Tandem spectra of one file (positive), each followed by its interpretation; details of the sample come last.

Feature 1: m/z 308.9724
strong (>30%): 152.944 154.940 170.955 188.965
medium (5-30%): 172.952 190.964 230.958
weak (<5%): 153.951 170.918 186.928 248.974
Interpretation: Likely inorganic or metal-containing ion. It comes off at 0.4 min.

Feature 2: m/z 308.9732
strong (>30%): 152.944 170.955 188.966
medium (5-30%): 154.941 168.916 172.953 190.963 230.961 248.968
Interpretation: Likely inorganic or metal-containing ion. It comes off at 0.4 min.

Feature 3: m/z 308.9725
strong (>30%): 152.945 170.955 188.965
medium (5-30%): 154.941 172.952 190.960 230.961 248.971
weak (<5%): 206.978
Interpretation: Likely inorganic or metal-containing ion. It comes off at 0.5 min.

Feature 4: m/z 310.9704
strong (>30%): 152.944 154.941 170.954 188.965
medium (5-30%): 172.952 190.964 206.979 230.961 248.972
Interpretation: Likely inorganic or metal-containing ion. It comes off at 0.5 min.

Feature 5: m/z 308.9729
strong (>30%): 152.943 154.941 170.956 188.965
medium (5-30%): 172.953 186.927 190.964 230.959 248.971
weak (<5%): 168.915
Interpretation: Likely inorganic or metal-containing ion. It comes off at 0.6 min.

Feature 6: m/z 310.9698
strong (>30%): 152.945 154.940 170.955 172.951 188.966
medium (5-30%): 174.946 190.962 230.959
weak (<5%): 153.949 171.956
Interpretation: Likely inorganic or metal-containing ion. It comes off at 0.7 min.

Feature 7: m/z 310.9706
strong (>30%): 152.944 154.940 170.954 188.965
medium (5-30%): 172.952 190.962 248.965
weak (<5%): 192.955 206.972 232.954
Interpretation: Likely inorganic or metal-containing ion. It comes off at 0.7 min.

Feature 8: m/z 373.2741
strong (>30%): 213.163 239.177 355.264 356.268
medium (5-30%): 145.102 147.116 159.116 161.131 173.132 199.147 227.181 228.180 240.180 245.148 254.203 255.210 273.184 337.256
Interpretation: Likely formula C24H36O3 ([M+H]+, ion C24H37O3+). It comes off at 4.9 min.

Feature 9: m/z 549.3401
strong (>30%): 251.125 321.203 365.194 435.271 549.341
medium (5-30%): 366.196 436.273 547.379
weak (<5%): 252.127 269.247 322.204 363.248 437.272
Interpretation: Likely formula C29H50O8 ([M+Na]+, ion C29H50NaO8+). It comes off at 5.0 min.
Peak formulas, by exact mass: 549.341 C29H50NaO8+ (precursor); 435.271 C23H40NaO6+; 365.194 C20H29O6+; 321.203 C17H30NaO4+; 269.247 C17H33O2+; 251.125 C12H20NaO4+

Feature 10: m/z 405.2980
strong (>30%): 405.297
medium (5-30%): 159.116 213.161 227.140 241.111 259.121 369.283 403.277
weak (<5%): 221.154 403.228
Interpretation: Ion formula C23H42NaO4+; adduct and structure open. This ion alone may not settle the call. It comes off at 5.3 min.

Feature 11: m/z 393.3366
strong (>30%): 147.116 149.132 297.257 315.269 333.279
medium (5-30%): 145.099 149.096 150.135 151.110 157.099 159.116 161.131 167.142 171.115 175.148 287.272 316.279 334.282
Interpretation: Likely formula C25H44O3 ([M+H]+, ion C25H45O3+). It comes off at 5.7 min.
Peak formulas, by exact mass: 297.257 C22H33+; 287.272 C21H35+; 175.148 C13H19+; 167.142 C11H19O+; 161.131 C12H17+; 159.116 C12H15+; 149.132 C11H17+; 149.096 C10H13O+; 147.116 C11H15+
Structure candidates for C25H44O3 [M+H]+, most likely first: CCC1C(O)C2C3CCC(C(C)CCO)C3(C)CCC2C2(C)CCC(O)CC12 15%; CCCCCCCC(=O)CCC1CCCC1CC=CCCCC(=O)OC(C)C 6%; other 79%

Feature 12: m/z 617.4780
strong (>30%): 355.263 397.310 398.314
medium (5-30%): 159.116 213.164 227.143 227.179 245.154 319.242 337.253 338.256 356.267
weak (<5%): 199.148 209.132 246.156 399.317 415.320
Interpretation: Likely formula C38H64O6 ([M+H]+, ion C38H65O6+). It comes off at 5.8 min.
Peak formulas, by exact mass: 415.320 C27H43O3+; 397.310 C27H41O2+; 355.263 C24H35O2+; 337.253 C24H33O+; 319.242 C24H31+; 245.154 C16H21O2+; 227.179 C17H23+; 227.143 C16H19O+; 213.164 C16H21+; 209.132 C16H17+; 199.148 C15H19+; 159.116 C12H15+
Structure candidates for C38H64O6 [M+H]+, most likely first: C=CCCCCCCCCC(=O)OC1CCC2(C)C(C1)CC(O)C1C2CC(O)C2(C)C(C(C)CCC(=O)OC(C)C)CCC12 (in silico) 11%; CCCCCCCCC=CCCCC(=O)OC1CCC2(C)C(C1)CC(O)C1C2CC(O)C2(C)C(C(C)CCC(=O)O)CCC12 (in silico) 6%; other 83%

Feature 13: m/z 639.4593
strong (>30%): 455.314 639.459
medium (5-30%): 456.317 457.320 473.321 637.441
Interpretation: Likely formula C38H64O6 ([M+Na]+, ion C38H64NaO6+). This ion alone may not settle the call. It comes off at 5.9 min.
Peak formulas, by exact mass: 639.459 C38H64NaO6+ (precursor); 455.314 C29H43O4+

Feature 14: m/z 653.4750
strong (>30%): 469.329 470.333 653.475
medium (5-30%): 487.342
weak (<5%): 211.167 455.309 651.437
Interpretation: [M+Na]+ of C39H66O6; probably CCCCC=CCCCCCCCCC(=O)OC1CCC2(C)C(C1)CC(O)C1C2CC(O)C2(C)C(C(C)CCC(=O)O)CCC12 or a near isomer. This ion alone may not settle the call. It comes off at 6.1 min.
Peak formulas, by exact mass: 653.475 C39H66NaO6+ (precursor); 487.342 C30H47O5+; 469.329 C30H45O4+; 211.167 C11H24NaO2+

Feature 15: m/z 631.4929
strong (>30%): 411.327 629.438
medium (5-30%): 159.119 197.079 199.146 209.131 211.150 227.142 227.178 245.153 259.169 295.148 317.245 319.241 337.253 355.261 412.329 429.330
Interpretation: Ion formula C39H67O6+; adduct and structure open. This scan alone may not settle the call. It comes off at 6.1 min.

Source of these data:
MS platform: maXis
Study design: Synthetic mixtures of acyl esters were made by esterification with fatty acids of different chain lengths and analysed by LC-MS/MS to create reference MS/MS spectra. These spectra support reverse metabolomics searches of public data. No biological comparison is designed.
Run type: standard
Method: LC-MS/MS, maXis Q-ToF, positive mode
Material: synthetic acyl ester mixture with fatty acid C11:1
Study: Synthetic mixtures of acyl esters
